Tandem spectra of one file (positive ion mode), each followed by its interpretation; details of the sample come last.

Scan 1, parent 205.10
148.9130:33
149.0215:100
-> Reads as inorganic or metal-containing ion. This scan alone may not settle the call. (p = 0.78). RT 134 s.

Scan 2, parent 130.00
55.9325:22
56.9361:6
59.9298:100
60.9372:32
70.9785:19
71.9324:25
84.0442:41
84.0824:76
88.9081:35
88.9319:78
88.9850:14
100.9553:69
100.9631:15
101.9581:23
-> Reads as inorganic or metal-containing ion. This scan alone may not settle the call. (p = 0.78). RT 134 s.

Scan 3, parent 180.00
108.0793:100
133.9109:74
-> Reads as inorganic or metal-containing ion. This scan alone may not settle the call. (p = 0.78). RT 134 s.

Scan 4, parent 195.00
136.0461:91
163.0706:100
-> Reads as inorganic or metal-containing ion. This scan alone may not settle the call. (p = 0.78). RT 134 s.

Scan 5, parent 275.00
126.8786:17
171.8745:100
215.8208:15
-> Reads as inorganic or metal-containing ion. This scan alone may not settle the call. (p = 0.78). RT 135 s.

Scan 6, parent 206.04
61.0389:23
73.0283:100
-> Reads as inorganic or metal-containing ion. This scan alone may not settle the call. (p = 0.78). RT 135 s.

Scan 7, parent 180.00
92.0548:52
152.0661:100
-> Reads as inorganic or metal-containing ion. This scan alone may not settle the call. (p = 0.78). RT 137 s.

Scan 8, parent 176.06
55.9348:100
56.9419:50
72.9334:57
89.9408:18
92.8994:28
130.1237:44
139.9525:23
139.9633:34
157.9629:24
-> Reads as inorganic or metal-containing ion. (p = 0.80). RT 138 s.

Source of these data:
MS platform: ABI Sciex 5600 TripleTOF
Run type: standard
Sample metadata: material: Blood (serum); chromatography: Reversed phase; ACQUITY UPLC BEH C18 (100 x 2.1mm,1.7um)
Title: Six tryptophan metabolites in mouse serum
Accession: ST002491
